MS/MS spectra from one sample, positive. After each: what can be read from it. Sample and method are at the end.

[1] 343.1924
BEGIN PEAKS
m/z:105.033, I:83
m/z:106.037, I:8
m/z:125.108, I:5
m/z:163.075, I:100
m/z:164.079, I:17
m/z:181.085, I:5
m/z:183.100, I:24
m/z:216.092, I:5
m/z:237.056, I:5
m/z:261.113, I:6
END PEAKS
Best ion formula, uncertain: C21H27O4+. A better scan would help confirm this. Confidence 0.78. Elutes at 1.5 min.

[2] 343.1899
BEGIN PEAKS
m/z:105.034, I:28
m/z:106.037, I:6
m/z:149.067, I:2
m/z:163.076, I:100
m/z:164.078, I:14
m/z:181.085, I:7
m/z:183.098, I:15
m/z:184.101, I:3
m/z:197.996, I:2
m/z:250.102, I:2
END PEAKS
Best ion formula, uncertain: C21H27O4+. A better scan would help confirm this. Confidence 0.75. Elutes at 1.5 min.

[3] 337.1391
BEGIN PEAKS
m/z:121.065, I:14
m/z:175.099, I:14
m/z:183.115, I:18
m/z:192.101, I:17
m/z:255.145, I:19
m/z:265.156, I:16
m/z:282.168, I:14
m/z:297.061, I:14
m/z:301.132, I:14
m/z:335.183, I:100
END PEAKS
Best ion formula, uncertain: C19H22NaO4+. This ion alone may not settle the call. Elutes at 3.1 min.

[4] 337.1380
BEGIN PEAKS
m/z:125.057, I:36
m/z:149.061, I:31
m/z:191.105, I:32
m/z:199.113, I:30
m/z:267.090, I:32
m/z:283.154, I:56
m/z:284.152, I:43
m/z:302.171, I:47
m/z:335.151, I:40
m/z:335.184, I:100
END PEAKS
Best ion formula, uncertain: C19H22NaO4+. This ion alone may not settle the call. Elutes at 3.1 min.

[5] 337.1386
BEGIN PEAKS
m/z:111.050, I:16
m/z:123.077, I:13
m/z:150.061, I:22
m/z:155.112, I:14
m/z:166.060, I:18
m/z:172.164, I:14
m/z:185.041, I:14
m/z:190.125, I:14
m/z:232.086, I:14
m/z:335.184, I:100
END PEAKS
Best ion formula, uncertain: C19H22NaO4+. This ion alone may not settle the call. Elutes at 3.2 min.

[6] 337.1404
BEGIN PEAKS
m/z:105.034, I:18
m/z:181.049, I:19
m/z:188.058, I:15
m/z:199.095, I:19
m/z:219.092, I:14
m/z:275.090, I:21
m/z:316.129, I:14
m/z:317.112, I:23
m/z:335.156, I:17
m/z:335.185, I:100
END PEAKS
Best ion formula, uncertain: C19H22NaO4+. This ion alone may not settle the call. Elutes at 3.3 min.

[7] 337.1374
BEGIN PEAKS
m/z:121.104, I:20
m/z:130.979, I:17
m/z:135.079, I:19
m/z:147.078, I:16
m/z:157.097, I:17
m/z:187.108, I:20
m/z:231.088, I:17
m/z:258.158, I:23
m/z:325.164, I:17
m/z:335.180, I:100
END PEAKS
The ion is C19H22NaO4+. This ion alone may not settle the call. Elutes at 3.3 min.

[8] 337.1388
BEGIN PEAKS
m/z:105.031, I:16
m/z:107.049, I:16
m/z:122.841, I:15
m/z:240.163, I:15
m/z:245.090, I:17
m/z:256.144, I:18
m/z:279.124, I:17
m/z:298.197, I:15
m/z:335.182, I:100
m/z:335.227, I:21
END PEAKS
Best ion formula, uncertain: C19H22NaO4+. This ion alone may not settle the call. Elutes at 3.4 min.

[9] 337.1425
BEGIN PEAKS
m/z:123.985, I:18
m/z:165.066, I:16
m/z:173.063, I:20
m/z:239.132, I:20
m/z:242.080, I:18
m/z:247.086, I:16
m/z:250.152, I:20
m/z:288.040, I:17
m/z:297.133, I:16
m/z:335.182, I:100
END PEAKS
Best ion formula, uncertain: C19H22NaO4+. This ion alone may not settle the call. Elutes at 3.5 min.

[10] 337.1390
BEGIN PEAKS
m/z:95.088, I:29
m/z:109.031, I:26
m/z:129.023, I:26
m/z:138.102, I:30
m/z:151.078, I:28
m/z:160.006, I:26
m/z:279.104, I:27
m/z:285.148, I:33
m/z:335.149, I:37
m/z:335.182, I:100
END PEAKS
Best ion formula, uncertain: C19H22NaO4+. This ion alone may not settle the call. Elutes at 3.5 min.

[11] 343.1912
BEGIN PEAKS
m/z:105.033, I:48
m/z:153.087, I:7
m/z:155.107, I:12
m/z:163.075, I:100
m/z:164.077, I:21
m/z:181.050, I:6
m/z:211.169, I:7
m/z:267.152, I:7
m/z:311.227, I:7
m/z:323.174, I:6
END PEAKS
Best ion formula, uncertain: C21H27O4+. Confidence 0.69. Elutes at 3.7 min.

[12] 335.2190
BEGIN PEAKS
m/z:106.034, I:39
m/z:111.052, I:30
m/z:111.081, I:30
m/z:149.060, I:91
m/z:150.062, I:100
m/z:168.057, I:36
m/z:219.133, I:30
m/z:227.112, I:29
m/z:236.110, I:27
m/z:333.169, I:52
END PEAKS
Best ion formula, uncertain: C20H31O4+. A better scan would help confirm this. Elutes at 3.7 min.

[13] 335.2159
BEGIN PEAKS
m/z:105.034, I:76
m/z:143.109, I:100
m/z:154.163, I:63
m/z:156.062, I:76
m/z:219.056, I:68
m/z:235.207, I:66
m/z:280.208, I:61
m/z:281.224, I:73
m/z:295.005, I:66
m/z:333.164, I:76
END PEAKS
Best ion formula, uncertain: C18H32NaO4+. This ion alone may not settle the call. Some main peaks are unassigned, so the spectrum may be mixed. Elutes at 3.7 min.

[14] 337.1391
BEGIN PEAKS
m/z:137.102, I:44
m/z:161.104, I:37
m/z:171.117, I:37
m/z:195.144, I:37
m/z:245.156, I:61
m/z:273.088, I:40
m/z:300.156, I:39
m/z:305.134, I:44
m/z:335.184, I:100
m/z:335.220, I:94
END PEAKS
Best ion formula, uncertain: C19H22NaO4+. This ion alone may not settle the call. Elutes at 4.2 min.

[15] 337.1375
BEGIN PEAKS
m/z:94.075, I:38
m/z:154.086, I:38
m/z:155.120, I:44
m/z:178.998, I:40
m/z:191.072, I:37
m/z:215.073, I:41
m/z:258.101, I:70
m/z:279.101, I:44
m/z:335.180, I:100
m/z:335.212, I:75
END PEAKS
Best ion formula, uncertain: C19H22NaO4+. This ion alone may not settle the call. Elutes at 4.2 min.

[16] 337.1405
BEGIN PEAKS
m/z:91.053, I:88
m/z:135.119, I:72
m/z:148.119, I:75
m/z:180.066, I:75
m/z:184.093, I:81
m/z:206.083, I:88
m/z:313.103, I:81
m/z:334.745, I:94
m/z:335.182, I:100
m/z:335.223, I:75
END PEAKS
Best ion formula, uncertain: C19H22NaO4+. This ion alone may not settle the call. Elutes at 4.2 min.

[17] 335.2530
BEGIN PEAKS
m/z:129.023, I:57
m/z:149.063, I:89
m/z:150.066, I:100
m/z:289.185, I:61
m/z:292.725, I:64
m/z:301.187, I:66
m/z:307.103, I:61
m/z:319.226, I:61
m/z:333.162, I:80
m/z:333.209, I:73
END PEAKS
Best ion formula, uncertain: C19H36NaO3+. This ion alone may not settle the call. Elutes at 4.8 min.

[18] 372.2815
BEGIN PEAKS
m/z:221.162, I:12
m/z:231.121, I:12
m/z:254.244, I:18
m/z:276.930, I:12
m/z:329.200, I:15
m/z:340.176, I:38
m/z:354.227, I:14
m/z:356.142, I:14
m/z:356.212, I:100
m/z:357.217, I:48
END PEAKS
Best ion formula, uncertain: C19H38N3O4+. A better scan would help confirm this. Elutes at 5.1 min.

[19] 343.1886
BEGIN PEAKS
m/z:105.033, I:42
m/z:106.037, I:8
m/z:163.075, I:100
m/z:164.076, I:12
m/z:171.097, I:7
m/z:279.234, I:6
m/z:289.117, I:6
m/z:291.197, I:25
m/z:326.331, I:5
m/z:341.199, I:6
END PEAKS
Best ion formula, uncertain: C21H27O4+. A better scan would help confirm this. Confidence 0.64. Elutes at 5.5 min.

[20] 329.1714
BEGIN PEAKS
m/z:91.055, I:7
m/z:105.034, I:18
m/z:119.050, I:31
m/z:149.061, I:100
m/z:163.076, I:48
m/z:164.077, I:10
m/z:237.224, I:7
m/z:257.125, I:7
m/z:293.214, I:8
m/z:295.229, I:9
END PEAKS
Best ion formula, uncertain: C20H25O4+. A better scan would help confirm this. Confidence 0.77. Elutes at 5.7 min.

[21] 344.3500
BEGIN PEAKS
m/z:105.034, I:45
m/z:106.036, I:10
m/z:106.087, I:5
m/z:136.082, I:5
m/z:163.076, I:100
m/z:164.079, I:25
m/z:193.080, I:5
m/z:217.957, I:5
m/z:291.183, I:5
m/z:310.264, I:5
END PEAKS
Best ion formula, uncertain: C21H46NO2+. A better scan would help confirm this. Elutes at 5.9 min.

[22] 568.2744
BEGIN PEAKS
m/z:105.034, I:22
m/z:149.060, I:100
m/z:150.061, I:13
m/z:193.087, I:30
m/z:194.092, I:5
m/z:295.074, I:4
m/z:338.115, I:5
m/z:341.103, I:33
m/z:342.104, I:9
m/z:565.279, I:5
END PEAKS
Best ion formula, uncertain: C28H42NO11+. Confidence 0.56. Elutes at 6.0 min.

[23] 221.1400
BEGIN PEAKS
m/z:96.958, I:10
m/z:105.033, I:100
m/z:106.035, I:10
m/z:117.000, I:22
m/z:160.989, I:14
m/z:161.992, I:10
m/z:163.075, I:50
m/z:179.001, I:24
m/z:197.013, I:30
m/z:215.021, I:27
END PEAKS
Best ion formula, uncertain: C10H21O5+. May be an in-source fragment. Some main peaks are unassigned, so the spectrum may be mixed. Elutes at 6.1 min.

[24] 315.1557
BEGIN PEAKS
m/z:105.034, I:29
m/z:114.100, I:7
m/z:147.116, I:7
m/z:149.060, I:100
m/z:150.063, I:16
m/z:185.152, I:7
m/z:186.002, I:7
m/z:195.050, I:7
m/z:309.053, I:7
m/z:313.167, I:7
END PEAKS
Best ion formula, uncertain: C19H23O4+. A better scan would help confirm this. Confidence 0.69. Elutes at 6.3 min.

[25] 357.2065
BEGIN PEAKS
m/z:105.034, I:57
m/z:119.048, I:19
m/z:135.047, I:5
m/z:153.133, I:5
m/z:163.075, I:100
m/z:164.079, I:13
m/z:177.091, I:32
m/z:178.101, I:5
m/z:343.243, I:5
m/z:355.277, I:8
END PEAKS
Fragment formulas: 177.091 C11H13O2+, 163.075 C10H11O2+, 105.034 C7H5O+. Likely formula C22H28O4 ([M+H]+, ion C22H29O4+). Confidence 0.74. Elutes at 6.4 min.

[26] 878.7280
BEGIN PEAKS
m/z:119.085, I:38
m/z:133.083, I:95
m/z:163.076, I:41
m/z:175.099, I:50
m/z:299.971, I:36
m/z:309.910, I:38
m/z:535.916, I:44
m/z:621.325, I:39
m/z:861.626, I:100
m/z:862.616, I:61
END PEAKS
Best ion formula, uncertain: C56H96NO6+. Elutes at 6.5 min.

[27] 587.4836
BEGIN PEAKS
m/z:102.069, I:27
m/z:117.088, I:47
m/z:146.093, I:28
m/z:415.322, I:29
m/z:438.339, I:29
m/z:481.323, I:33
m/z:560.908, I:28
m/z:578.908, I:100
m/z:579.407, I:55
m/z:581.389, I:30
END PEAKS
Best ion formula, uncertain: C34H67O7+. A better scan would help confirm this. Elutes at 7.0 min.

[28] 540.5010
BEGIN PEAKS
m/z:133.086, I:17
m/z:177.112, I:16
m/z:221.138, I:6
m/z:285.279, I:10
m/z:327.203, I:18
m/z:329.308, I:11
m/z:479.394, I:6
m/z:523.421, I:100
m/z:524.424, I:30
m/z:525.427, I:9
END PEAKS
Best ion formula, uncertain: C33H66NO4+. Some main peaks are unassigned, so the spectrum may be mixed. Elutes at 7.3 min.

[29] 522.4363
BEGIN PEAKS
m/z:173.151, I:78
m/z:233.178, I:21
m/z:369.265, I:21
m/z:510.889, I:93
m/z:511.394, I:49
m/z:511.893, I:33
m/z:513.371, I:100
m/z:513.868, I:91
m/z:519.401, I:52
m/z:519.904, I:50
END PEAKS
The ion is C28H60NO7+. A better scan would help confirm this. Some main peaks are unassigned, so the spectrum may be mixed. Elutes at 8.3 min.

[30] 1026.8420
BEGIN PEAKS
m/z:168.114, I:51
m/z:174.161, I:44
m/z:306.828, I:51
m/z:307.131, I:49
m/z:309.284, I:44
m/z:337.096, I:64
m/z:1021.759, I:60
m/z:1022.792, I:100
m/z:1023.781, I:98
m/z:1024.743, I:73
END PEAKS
Best ion formula, uncertain: C67H112NO6+. A better scan would help confirm this. Elutes at 8.3 min.

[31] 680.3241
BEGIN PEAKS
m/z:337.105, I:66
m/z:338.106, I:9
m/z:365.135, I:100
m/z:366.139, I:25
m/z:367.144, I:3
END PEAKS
Best ion formula, uncertain: C32H51NNaO13+. This ion alone may not settle the call. Confidence 0.59. Elutes at 8.6 min.

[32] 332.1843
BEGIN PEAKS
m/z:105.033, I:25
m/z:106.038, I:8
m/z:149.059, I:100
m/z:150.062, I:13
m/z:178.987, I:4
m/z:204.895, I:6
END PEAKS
Best ion formula, uncertain: C19H26NO4+. A better scan would help confirm this. Confidence 0.70. Elutes at 8.7 min.

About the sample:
Organism: Homo sapiens
Mass spectrometer: maXis
Material: skin swab
Dataset: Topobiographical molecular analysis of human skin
